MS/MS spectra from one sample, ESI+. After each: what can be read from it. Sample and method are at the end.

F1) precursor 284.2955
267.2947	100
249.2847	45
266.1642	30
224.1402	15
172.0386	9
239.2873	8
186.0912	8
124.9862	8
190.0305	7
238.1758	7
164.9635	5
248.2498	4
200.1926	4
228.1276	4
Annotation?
Best ion formula, uncertain: C18H38NO+. Some main peaks are unassigned, so the spectrum may be mixed. RT = 1823 s

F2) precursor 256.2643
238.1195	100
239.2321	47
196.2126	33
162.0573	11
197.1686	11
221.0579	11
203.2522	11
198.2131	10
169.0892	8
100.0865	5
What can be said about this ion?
Best ion formula, uncertain: C16H34NO+. This scan alone may not settle the call. Some main peaks are unassigned, so the spectrum may be mixed. RT = 1825 s

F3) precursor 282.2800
282.2800	100	C18H36NO+ precursor
247.2429	22	C18H31+
265.2536	19	C18H33O+
97.1013	8	C7H13+
114.0915	7	C6H12NO+
135.1170	6	C10H15+
111.1170	6	C8H15+
100.0758	6	C5H10NO+
128.1072	5	C7H14NO+
149.1329	5	C11H17+
142.1228	4	C8H16NO+
109.1014	4	C8H13+
121.1016	4	C9H13+
163.1484	4
95.0857	4	C7H11+
156.1390	3	C9H18NO+
123.1173	3	C9H15+
139.1120	3	C9H15O+
177.1640	3
184.1701	3	C11H22NO+
212.2020	3	C13H26NO+
170.1545	3	C10H20NO+
111.0805	2	C7H11O+
226.2171	2	C14H28NO+
125.1327	2	C9H17+
125.0963	2	C8H13O+
137.1328	2	C10H17+
153.1279	2	C10H17O+
Identity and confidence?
A weak lead: FA 18:1 amide, C18H35NO, [M+H]+. (p = 0.61). RT = 1840 s

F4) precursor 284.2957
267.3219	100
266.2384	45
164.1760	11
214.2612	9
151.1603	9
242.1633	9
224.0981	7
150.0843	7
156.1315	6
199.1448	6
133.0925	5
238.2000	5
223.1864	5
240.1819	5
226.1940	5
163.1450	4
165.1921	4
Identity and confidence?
Best ion formula, uncertain: C18H38NO+. Some main peaks are unassigned, so the spectrum may be mixed. RT = 1844 s

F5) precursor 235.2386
118.1229	100	C6H16NO+
132.1386	7	C7H18NO+
Identity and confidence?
Best ion formula, uncertain: C12H31N2O2+. (p = 0.74). RT = 1845 s

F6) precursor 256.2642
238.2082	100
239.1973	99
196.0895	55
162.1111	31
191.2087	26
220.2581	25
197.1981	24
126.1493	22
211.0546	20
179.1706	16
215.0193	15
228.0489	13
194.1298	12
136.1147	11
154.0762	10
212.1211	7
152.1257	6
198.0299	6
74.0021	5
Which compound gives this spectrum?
Ion formula C16H34NO+; adduct and structure open. This scan alone may not settle the call. Some main peaks are unassigned, so the spectrum may be mixed. RT = 1847 s

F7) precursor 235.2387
118.1229	100	C6H16NO+
132.1387	6	C7H18NO+
What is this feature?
Best ion formula, uncertain: C12H31N2O2+. (p = 0.81). RT = 1866 s

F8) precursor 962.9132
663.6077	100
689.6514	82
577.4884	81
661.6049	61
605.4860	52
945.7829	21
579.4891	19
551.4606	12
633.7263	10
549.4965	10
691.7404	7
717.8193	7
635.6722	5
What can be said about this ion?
Ion formula C61H120NO6+; adduct and structure open. Some main peaks are unassigned, so the spectrum may be mixed. RT = 1868 s

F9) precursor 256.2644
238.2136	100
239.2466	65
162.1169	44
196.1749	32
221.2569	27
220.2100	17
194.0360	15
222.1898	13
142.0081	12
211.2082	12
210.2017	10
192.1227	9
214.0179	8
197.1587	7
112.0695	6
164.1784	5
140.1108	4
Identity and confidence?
Best ion formula, uncertain: C16H34NO+. This scan alone may not settle the call. Some main peaks are unassigned, so the spectrum may be mixed. RT = 1871 s

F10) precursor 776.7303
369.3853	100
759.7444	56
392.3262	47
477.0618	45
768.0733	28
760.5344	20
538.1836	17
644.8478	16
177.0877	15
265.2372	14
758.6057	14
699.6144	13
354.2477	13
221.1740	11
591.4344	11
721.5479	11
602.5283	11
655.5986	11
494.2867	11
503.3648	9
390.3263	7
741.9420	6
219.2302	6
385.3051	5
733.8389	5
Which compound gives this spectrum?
Best ion formula, uncertain: C53H94NO2+. This scan alone may not settle the call. Some main peaks are unassigned, so the spectrum may be mixed. RT = 1876 s

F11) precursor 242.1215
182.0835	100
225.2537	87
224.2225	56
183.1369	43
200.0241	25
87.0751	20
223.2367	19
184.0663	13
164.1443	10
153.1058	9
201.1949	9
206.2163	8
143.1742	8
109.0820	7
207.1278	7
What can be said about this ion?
Best ion formula, uncertain: C12H20NO2S+. This scan alone may not settle the call. Some main peaks are unassigned, so the spectrum may be mixed. RT = 1881 s

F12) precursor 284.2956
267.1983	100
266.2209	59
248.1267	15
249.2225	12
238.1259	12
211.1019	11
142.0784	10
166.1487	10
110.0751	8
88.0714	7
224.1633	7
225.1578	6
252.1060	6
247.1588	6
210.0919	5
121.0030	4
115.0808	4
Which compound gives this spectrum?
Best ion formula, uncertain: C18H38NO+. Some main peaks are unassigned, so the spectrum may be mixed. RT = 1897 s

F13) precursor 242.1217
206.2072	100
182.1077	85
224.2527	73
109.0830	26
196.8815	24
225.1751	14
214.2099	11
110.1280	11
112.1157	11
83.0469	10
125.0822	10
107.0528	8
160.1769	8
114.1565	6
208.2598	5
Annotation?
Best ion formula, uncertain: C12H20NO2S+. This scan alone may not settle the call. Some main peaks are unassigned, so the spectrum may be mixed. RT = 1903 s

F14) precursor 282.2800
282.2801	100	C18H36NO+ precursor
247.2430	19	C18H31+
265.2536	19	C18H33O+
97.1013	9	C7H13+
114.0916	7	C6H12NO+
135.1174	7	C10H15+
111.1171	7	C8H15+
149.1332	6	C11H17+
95.0856	5	C7H11+
128.1073	5	C7H14NO+
100.0760	5	C5H10NO+
142.1231	4	C8H16NO+
109.1013	4	C8H13+
163.1487	4
177.1644	4
121.1015	4	C9H13+
156.1384	3	C9H18NO+
139.1120	3	C9H15O+
184.1703	3	C11H22NO+
123.1174	3	C9H15+
111.0808	3	C7H11O+
170.1543	3	C10H20NO+
125.1328	2	C9H17+
212.2018	2	C13H26NO+
125.0963	2	C8H13O+
198.1859	2	C12H24NO+
191.1797	2
151.1496	2	C11H19+
Best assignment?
A weak lead: FA 18:1 amide, C18H35NO, [M+H]+. (p = 0.61). RT = 1904 s

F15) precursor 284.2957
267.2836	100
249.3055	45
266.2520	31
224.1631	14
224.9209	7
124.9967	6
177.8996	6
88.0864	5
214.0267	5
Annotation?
Best ion formula, uncertain: C18H38NO+. Some main peaks are unassigned, so the spectrum may be mixed. RT = 1919 s

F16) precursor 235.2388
118.1230	100	C6H16NO+
132.1385	9	C7H18NO+
Which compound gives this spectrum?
Ion formula C12H31N2O2+; adduct and structure open. This scan alone may not settle the call. (p = 0.95). RT = 1920 s

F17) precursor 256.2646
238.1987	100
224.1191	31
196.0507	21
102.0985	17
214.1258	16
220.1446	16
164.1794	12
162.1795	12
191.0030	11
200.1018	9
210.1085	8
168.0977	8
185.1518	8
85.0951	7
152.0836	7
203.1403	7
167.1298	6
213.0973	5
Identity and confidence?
Best ion formula, uncertain: C16H34NO+. This scan alone may not settle the call. Some main peaks are unassigned, so the spectrum may be mixed. RT = 1927 s

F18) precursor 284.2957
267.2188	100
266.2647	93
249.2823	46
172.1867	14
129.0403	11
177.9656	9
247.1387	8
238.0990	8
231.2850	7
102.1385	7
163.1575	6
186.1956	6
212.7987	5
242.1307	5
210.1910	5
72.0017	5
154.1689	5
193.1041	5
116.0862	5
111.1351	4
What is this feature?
Best ion formula, uncertain: C18H38NO+. Some main peaks are unassigned, so the spectrum may be mixed. RT = 1940 s

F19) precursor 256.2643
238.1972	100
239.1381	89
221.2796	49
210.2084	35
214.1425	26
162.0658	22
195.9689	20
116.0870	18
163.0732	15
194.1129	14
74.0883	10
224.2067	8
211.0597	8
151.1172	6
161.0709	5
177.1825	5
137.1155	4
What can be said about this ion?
Best ion formula, uncertain: C16H34NO+. This scan alone may not settle the call. Some main peaks are unassigned, so the spectrum may be mixed. RT = 1949 s

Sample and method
Organism: Homo sapiens
Acquired on: LTQ Orbitrap Velos
Material: cells
Strain: HEK293T-ACE2
Treatment: mock infection
Dataset: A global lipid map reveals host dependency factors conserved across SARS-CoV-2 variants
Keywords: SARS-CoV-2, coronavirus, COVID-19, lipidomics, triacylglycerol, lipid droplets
